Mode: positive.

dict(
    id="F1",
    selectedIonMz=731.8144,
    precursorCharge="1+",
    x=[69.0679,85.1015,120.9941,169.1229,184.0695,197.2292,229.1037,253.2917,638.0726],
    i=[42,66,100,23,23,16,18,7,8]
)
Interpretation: By mass alone: 169.1229 C10H17O2+, 85.1015 C6H13+. Elutes at 9.6 min.

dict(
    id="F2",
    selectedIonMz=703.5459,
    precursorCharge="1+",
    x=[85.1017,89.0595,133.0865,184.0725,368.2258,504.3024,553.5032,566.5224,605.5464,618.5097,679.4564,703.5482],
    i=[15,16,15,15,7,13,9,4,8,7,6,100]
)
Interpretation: By mass alone: 133.0865 C6H13O3+, 89.0595 C4H9O2+, 85.1017 C6H13+. Possible markers: 133.0865 (polyethylene glycol unit), 89.0595 (polyethylene glycol unit). Elutes at 6.9 min.

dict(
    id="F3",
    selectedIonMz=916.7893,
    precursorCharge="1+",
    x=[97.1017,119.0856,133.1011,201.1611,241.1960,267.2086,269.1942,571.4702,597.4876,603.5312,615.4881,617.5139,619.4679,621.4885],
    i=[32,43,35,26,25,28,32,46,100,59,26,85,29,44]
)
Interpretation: By mass alone: 133.1011 C10H13+, 119.0856 C9H11+, 97.1017 C7H13+. Elutes at 7.5 min.

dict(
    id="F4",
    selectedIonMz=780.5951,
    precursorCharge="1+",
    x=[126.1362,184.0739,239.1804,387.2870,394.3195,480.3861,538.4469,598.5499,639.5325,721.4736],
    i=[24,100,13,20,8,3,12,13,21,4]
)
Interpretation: Tentative composition C45H83NO7P+. Elutes at 6.8 min.
Peak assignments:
- 184.0739 = C5H15NO4P+
- 239.1804 = C18H23+
- 387.2870 = C25H39O3+

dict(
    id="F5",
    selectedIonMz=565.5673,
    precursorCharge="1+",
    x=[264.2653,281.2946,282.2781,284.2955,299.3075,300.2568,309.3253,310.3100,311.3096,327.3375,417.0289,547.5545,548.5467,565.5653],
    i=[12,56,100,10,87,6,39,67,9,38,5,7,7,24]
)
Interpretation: [M+H]+ of C36H72N2O2; probably N-[2-(hexadecanoylamino)ethyl]octadecanamide, CCCCCCCCCCCCCCCCCC(=O)NCCNC(=O)CCCCCCCCCCCCCCC or a near isomer. Elutes at 6.9 min.
Chance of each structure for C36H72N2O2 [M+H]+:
- N-[2-(hexadecanoylamino)ethyl]octadecanamide, CCCCCCCCCCCCCCCCCC(=O)NCCNC(=O)CCCCCCCCCCCCCCC, p=72%
- something else, p=28%
Peak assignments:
- 281.2946 = C18H37N2+
- 282.2781 = C18H36NO+
- 284.2955 = C18H38NO+
- 309.3253 = C20H41N2+
- 310.3100 = C20H40NO+
- 327.3375 = C20H43N2O+
- 547.5545 = C36H71N2O+ loss of H2O
- 565.5653 = precursor

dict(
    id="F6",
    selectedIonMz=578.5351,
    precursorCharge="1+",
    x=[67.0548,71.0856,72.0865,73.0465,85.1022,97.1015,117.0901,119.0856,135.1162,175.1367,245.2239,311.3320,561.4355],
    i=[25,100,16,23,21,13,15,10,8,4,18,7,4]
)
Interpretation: Candidate ion formulas, none certain: C40H68NO+ 0.79. If C40H68NO+: peaks explained: 311.3320 C21H43O+, 135.1162 C10H15+, 119.0856 C9H11+, 97.1015 C7H13+, 71.0856 C5H11+, 67.0548 C5H7+. Elutes at 6.1 min.

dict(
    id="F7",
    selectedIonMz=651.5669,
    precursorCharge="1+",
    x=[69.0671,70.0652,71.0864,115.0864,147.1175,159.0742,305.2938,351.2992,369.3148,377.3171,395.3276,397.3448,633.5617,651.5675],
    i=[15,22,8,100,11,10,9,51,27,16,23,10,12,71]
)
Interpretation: Likely formula C39H74N2O5 ([M+H]+, ion C39H75N2O5+). Elutes at 6.3 min.
Chance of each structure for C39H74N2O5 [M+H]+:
- CCCCCCCCC=CCCCCCCCC(=O)OC(CCCCCCCC)CCCCCCC(=O)NC(CCCN)C(=O)O, p=17%
- CCCCCCCCC=CCCCCCCCC(=O)OC(CCCCCCCCCCCCC)CC(=O)NC(CCCN)C(=O)O (in silico), p=15%
- something else, p=68%
Peak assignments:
- 70.0652 = C4H8N+
- 71.0864 = C5H11+
- 115.0864 = C5H11N2O+
- 147.1175 = C11H15+
- 305.2938 = C20H37N2+
- 351.2992 = C21H39N2O2+
- 377.3171 = C23H41N2O2+
- 395.3276 = C23H43N2O3+
- 651.5675 = precursor

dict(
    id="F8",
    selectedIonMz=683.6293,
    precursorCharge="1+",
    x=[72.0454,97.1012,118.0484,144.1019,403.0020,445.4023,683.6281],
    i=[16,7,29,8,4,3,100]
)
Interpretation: By mass alone: 97.1012 C7H13+, 72.0454 C3H6NO+. Elutes at 6.3 min.

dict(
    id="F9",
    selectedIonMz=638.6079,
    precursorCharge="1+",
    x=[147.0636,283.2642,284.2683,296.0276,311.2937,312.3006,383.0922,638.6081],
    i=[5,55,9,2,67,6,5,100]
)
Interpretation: Tentative composition C40H80NO4+. Elutes at 6.7 min.
Peak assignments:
- 283.2642 = C18H35O2+
- 311.2937 = C20H39O2+
- 638.6081 = precursor

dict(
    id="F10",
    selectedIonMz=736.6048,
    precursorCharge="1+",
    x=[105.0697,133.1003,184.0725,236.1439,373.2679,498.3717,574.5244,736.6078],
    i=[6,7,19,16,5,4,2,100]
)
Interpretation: By mass alone: 133.1003 C10H13+, 105.0697 C8H9+. Elutes at 6.4 min.

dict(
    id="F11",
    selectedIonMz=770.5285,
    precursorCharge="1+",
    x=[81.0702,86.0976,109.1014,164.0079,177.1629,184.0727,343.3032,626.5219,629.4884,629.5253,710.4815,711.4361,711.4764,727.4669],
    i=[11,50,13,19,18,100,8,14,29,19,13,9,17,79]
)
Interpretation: By mass alone: 109.1014 C8H13+, 81.0702 C6H9+. Elutes at 6.4 min.

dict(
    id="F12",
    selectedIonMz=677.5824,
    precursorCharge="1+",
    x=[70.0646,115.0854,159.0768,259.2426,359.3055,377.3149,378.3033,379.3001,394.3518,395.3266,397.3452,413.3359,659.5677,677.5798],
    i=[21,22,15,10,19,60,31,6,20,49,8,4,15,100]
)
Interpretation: Tentatively CCCCCCCCC=CCCCCCCCC(=O)OC(C=CCCCCCCCC)CCCCCCC(=O)NC(CCCN)C(=O)O or a related isomer (C41H76N2O5, [M+H]+). Elutes at 6.4 min.
Chance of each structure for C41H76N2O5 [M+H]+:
- CCCCCCCCC=CCCCCCCCC(=O)OC(C=CCCCCCCCC)CCCCCCC(=O)NC(CCCN)C(=O)O, p=42%
- something else, p=58%
Peak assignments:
- 70.0646 = C4H8N+
- 115.0854 = C5H11N2O+
- 159.0768 = C6H11N2O3+
- 259.2426 = C19H31+
- 359.3055 = C23H39N2O+
- 377.3149 = C23H41N2O2+
- 395.3266 = C23H43N2O3+
- 413.3359 = C23H45N2O4+
- 659.5677 = C41H75N2O4+ loss of H2O
- 677.5798 = precursor

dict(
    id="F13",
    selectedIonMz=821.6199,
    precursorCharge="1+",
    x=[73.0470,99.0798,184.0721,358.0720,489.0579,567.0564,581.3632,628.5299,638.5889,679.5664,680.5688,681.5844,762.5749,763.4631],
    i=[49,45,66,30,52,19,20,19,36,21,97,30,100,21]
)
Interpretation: Tentative composition C47H86N2O7P+. This ion alone may not settle the call. Elutes at 6.8 min.
Peak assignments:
- 99.0798 = C6H11O+
- 184.0721 = C5H15NO4P+
- 581.3632 = C32H54O7P+
- 628.5299 = C40H70NO4+
- 638.5889 = C43H76NO2+
- 762.5749 = C45H81NO6P+ loss of C2H5NO

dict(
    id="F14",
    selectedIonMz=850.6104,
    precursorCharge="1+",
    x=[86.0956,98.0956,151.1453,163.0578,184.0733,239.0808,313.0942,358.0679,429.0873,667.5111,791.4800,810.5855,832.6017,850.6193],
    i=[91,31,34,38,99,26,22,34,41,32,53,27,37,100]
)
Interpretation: By mass alone: 98.0956 C6H12N+, 86.0956 C5H12N+. Elutes at 6.8 min.

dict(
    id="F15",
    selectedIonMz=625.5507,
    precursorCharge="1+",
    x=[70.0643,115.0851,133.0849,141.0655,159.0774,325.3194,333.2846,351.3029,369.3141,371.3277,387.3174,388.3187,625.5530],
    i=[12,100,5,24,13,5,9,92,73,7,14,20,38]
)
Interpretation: By mass alone: 141.0655 C6H9N2O2+, 70.0643 C4H8N+. Elutes at 6.3 min.

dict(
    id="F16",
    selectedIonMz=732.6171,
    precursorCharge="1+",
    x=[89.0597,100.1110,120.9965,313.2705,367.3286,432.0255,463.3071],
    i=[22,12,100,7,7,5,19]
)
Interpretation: By mass alone: 100.1110 C6H14N+, 89.0597 C4H9O2+. Possible markers: 89.0597 (polyethylene glycol unit). Elutes at 10.4 min.

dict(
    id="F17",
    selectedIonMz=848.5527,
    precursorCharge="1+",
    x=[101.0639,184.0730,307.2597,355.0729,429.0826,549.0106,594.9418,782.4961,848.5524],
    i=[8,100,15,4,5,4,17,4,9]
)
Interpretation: A weak lead: PS 41:7, C47H78NO10P, [M+H]+. Elutes at 6.5 min.
Peak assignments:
- 184.0730 = C5H15NO4P+
- 848.5524 = precursor

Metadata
Mass spectrometer: 6560 Q-TOF LC/MS
Study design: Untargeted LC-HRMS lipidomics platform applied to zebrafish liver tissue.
Run type: pooled QC
Dataset: Lipidomics of zebrafish liver tissues
